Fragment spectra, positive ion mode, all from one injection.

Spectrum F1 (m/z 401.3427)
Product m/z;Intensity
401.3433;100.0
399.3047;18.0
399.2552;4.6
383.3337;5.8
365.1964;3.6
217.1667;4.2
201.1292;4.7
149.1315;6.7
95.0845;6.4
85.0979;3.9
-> The ion is C27H45O2+. This scan alone may not settle the call. Observed at 483 s.

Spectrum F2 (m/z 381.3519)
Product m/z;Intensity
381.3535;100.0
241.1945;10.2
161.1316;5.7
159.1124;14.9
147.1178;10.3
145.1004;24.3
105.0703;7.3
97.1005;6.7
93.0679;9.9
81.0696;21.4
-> Best ion formula, uncertain: C28H45+. Observed at 485 s.

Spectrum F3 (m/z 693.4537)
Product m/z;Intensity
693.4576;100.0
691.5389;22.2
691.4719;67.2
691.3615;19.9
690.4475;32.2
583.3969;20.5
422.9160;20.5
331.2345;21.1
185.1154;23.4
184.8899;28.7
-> The ion is C37H66NaO10+. This scan alone may not settle the call. Some main peaks are unassigned, so the spectrum may be mixed. Observed at 488 s.

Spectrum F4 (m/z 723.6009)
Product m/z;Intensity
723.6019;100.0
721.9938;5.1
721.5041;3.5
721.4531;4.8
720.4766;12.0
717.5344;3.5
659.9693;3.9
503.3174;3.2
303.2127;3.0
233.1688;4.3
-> Best ion formula, uncertain: C44H80N2NaO4+. Another ion of the same compound would help confirm this. Observed at 488 s.

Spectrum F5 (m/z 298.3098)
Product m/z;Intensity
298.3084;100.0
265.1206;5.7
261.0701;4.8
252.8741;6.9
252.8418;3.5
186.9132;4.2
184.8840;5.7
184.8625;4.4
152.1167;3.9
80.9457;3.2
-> Best ion formula, uncertain: C19H40NO+. Observed at 492 s.

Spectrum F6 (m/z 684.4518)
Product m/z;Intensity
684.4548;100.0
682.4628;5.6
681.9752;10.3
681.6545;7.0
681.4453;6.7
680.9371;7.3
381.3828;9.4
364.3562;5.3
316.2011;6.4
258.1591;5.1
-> Not annotated. Observed at 492 s.

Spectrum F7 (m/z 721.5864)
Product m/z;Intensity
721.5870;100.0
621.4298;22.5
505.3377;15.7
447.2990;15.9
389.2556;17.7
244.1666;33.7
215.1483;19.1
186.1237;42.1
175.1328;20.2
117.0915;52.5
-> By mass alone: 117.0915 C6H13O2+. Observed at 493 s.

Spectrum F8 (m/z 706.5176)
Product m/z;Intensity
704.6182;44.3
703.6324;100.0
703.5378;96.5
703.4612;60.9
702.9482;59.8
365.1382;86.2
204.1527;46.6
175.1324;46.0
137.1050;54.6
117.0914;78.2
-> By mass alone: 117.0914 C6H13O2+. Observed at 493 s.

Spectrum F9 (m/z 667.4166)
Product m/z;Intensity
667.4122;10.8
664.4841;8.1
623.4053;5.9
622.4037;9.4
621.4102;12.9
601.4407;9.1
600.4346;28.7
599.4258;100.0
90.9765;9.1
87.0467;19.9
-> Best ion formula, uncertain: C38H60NaO8+. This scan alone may not settle the call. Confidence 0.80. Observed at 496 s.
Peaks:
  600.4346 C37H60O6+•
  621.4102 C37H58NaO6+ (CH2O2 lost)
  667.4122 precursor

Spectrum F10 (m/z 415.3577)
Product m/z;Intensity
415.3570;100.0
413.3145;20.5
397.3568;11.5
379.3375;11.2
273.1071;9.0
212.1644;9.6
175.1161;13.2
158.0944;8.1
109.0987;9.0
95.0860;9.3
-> Neutral losses: 2 H2O to 379.3375. By mass alone: 95.0860 C7H11+. Observed at 496 s.

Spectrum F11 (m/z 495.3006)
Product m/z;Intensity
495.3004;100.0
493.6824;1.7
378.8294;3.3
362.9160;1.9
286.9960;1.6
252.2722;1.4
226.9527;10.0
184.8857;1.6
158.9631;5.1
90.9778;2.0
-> The ion is C29H45NaO3P+. Another ion of the same compound would help confirm this. Observed at 501 s.

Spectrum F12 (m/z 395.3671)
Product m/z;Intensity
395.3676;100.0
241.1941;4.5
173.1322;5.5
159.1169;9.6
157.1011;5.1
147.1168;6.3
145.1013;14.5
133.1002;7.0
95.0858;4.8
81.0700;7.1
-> Best ion formula, uncertain: C29H47+. Confidence 0.88. Observed at 501 s.
Peaks:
  81.0700 C6H9+
  95.0858 C7H11+
  133.1002 C10H13+
  145.1013 C11H13+
  147.1168 C11H15+
  157.1011 C12H13+
  159.1169 C12H15+
  173.1322 C13H17+
  241.1941 C18H25+
  395.3676 precursor
Ranked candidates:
  Ikshusterol, CCC(CCC(C)C1CCC2C3C(O)C=C4CC(O)CCC4(C)C3CCC12C)C(C)C as [M+H-2H2O]+ (19%)
  Stigmast-4-ene-3,6-diol, CCC(CCC(C)C1CCC2C3CC(O)C4=CC(O)CCC4(C)C3CCC12C)C(C)C as [M+H-2H2O]+ (4%)
  CCC(CCC(C)C1CCC2C3C=CC4=CC=CCC4(C)C3CCC12C)C(C)C as [M+H]+ (4%)
  not listed (73%)

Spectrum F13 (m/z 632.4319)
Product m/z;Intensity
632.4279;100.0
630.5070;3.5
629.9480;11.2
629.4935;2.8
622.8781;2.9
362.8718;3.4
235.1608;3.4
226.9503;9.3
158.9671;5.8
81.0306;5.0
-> Best ion formula, uncertain: C33H63NO8P+. This scan alone may not settle the call. Observed at 503 s.

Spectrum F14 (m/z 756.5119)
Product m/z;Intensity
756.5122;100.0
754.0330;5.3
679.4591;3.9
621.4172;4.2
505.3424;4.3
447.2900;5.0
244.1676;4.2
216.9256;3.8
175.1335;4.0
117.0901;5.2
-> Best ion formula, uncertain: C41H75NO9P+. This scan alone may not settle the call. Confidence 0.71. Observed at 507 s.
Peaks:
  117.0901 C6H13O2+
  175.1335 C9H19O3+
  447.2900 C26H42NO3P+•
  505.3424 C30H50O4P+
  621.4172 C35H60NO6P+•
  679.4591 C38H66NO7P+•
  756.5122 precursor

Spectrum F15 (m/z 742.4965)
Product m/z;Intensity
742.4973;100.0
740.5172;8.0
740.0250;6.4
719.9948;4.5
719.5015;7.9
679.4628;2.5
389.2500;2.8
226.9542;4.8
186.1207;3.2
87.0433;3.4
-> By mass alone: 87.0433 C4H7O2+. Observed at 509 s.

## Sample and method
Organism or sample type: Homo sapiens
Mass spectrometer: maXis
Material: feces
Project: Danone fermentation study
